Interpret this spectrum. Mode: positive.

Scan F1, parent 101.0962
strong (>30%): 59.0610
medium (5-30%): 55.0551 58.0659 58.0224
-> Ion formula probably C6H13O+. A better scan would help confirm this. Some main peaks are unassigned, so the spectrum may be mixed. It comes off at 678 s.

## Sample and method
Organisms in the study include: Bacteria, Fungi
Acquired on: Q Exactive Plus
Material: building material coupon swab
Setting: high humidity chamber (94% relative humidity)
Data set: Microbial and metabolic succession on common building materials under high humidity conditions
